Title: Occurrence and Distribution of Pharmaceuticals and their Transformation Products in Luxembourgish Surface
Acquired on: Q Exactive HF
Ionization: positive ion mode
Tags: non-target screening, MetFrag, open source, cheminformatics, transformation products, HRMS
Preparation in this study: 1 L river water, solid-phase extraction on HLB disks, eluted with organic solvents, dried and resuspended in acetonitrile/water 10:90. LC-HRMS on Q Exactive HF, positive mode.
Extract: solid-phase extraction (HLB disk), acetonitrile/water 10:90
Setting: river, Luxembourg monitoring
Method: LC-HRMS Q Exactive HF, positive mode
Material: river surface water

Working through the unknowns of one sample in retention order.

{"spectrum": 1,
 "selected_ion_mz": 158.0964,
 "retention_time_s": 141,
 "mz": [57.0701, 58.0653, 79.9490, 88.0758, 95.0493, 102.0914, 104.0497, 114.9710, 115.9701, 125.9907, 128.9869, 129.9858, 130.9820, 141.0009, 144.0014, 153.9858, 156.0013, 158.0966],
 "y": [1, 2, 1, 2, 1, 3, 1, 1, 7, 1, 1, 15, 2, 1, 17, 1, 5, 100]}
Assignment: No confident match or formula.

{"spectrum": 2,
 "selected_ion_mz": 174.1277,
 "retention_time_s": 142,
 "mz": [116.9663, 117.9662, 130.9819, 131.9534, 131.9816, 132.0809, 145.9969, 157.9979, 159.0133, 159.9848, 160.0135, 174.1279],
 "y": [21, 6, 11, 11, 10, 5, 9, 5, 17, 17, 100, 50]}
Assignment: Best ion formula, uncertain: C12H16N+. The call may need more than this one scan. Some main peaks are unassigned, so the spectrum may be mixed.

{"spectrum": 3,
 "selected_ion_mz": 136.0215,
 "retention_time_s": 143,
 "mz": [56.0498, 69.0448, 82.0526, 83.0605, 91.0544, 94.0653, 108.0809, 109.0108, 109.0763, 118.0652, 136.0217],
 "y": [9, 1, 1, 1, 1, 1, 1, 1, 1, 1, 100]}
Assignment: Best ion formula, uncertain: C7H6NS+.

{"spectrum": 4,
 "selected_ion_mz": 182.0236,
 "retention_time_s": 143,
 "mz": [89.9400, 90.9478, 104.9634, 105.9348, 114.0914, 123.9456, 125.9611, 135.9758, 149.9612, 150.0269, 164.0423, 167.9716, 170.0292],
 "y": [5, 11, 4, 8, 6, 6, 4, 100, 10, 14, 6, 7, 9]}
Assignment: Likely inorganic or metal-containing ion. Estimated probability 0.80.

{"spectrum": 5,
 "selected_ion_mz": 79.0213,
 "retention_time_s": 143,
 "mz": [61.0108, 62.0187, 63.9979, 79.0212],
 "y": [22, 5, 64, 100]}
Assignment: Dimethyl sulfoxide, C[S+](C)[O-]; C2H6OS, [M+H]+. No standard was run. Estimated probability 0.90.
Chance of each structure for C2H6OS [M+H]+: Dimethyl sulfoxide, C[S+](C)[O-]: 0.90; none of these: 0.10
Peaks: m/z 61.0108 C2H5S+ loss of H2O; m/z 79.0212 C2H7OS+ (precursor)

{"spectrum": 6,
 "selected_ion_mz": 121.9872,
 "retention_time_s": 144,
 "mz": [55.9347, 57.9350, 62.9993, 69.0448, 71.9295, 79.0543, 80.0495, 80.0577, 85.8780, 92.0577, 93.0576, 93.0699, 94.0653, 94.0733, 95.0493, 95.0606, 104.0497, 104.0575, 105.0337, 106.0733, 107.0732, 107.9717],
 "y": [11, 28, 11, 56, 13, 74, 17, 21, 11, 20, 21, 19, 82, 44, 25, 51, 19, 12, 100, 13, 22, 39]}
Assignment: Unknown.

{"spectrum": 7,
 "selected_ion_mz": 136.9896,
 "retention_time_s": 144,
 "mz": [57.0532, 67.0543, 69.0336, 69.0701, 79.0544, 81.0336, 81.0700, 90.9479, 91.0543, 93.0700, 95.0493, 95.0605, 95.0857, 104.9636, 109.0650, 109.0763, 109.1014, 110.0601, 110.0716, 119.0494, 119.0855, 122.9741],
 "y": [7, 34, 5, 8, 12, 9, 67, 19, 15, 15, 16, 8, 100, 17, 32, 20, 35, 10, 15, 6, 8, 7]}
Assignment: Losses from the precursor: CH4O to 104.9636, C2H6O to 90.9479.

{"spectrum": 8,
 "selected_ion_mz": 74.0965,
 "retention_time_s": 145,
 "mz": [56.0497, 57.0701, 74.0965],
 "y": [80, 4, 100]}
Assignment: Best ion formula, uncertain: C4H12N+. May be an in-source fragment.

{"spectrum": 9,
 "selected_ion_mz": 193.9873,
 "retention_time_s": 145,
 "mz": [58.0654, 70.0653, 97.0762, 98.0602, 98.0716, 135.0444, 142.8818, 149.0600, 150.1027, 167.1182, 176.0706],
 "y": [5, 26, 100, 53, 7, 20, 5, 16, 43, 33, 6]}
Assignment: Unassigned.

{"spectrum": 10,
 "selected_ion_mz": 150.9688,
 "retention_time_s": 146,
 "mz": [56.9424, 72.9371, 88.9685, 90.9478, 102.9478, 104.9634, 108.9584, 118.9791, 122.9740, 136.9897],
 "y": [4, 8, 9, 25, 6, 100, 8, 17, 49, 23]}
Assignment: Likely inorganic or metal-containing ion. Estimated probability 0.80.

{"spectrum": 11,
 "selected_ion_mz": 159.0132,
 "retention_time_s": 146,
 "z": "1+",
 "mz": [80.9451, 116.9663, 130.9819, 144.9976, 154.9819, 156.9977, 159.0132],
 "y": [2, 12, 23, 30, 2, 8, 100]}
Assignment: Losses from the precursor: C2H4 to 130.9819, C3H6 to 116.9663.

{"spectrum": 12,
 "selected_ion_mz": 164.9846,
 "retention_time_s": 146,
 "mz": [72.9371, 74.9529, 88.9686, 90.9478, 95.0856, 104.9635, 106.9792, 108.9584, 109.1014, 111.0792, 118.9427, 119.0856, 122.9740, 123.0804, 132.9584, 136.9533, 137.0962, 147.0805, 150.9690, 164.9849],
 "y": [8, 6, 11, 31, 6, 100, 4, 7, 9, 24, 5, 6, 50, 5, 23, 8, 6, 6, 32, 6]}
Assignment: Reads as iron adduct ion (FeC3H9O4+). Estimated probability 0.97.

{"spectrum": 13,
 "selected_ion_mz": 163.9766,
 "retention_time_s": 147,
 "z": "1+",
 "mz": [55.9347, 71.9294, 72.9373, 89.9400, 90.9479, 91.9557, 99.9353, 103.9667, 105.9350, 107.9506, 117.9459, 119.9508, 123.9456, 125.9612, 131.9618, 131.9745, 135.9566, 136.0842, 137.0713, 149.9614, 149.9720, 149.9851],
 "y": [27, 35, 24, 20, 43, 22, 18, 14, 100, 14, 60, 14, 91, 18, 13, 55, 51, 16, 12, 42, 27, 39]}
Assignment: Likely inorganic or metal-containing ion. Estimated probability 0.80.

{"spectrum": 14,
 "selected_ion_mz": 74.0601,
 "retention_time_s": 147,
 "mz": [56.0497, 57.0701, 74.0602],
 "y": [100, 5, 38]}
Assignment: Likely formula C3H7NO ([M+H]+, ion C3H8NO+). Estimated probability 0.92.
Chance of each structure for C3H7NO [M+H]+: Aminoacetone, CC(=O)CN: 0.28; none of these: 0.72
Peaks: m/z 56.0497 C3H6N+ loss of H2O; m/z 74.0602 C3H8NO+ (precursor)

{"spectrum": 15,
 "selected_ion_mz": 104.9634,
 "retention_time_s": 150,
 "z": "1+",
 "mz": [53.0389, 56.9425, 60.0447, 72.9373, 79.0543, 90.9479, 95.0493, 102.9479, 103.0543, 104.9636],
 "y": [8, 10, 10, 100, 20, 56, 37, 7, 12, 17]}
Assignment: Reads as iron adduct ion (FeCH5O2+). Estimated probability 0.97.

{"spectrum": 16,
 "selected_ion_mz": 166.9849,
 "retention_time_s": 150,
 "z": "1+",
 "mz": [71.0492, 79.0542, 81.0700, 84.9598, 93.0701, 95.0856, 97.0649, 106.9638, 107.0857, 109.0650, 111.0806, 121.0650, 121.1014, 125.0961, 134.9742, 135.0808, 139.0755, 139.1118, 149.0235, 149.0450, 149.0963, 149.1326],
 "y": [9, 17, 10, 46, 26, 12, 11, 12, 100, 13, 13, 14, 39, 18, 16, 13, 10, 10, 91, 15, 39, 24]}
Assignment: Losses from the precursor: C2H4O2 to 106.9638.

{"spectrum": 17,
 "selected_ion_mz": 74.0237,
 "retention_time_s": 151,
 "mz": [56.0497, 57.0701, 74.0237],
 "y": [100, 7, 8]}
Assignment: Best ion formula, uncertain: C2H4NO2+. May be an in-source fragment.

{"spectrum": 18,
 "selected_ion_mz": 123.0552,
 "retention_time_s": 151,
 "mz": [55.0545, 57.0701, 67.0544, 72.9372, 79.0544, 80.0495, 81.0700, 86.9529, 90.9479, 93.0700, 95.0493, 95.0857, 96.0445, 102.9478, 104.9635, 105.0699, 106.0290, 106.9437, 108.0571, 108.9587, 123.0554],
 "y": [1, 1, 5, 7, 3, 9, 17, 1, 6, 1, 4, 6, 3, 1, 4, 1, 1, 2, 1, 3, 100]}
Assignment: The ion is C6H7N2O+.

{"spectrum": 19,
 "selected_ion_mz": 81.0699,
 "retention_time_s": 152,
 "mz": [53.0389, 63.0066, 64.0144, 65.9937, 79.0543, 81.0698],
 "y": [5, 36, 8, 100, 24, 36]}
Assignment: The ion is C6H9+. May be an in-source fragment.

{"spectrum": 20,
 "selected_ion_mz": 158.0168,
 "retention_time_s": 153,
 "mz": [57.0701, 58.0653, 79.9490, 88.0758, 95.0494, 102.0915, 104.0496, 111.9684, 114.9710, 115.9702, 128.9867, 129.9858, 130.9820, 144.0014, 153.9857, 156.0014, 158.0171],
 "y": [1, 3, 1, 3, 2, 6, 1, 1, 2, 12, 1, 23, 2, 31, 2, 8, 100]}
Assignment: Likely metal adduct ion. Estimated probability 0.65.

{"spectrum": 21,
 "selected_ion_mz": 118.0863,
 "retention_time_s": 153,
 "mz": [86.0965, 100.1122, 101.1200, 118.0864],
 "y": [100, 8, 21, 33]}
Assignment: The ion is C5H12NO2+.

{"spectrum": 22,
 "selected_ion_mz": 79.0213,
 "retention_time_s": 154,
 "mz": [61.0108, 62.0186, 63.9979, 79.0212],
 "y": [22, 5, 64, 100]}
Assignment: Dimethyl sulfoxide, C[S+](C)[O-]; C2H6OS, [M+H]+. No standard was run. Estimated probability 0.90.
Chance of each structure for C2H6OS [M+H]+: Dimethyl sulfoxide, C[S+](C)[O-]: 0.90; none of these: 0.10
Peaks: m/z 61.0108 C2H5S+ loss of H2O; m/z 79.0212 C2H7OS+ (precursor)
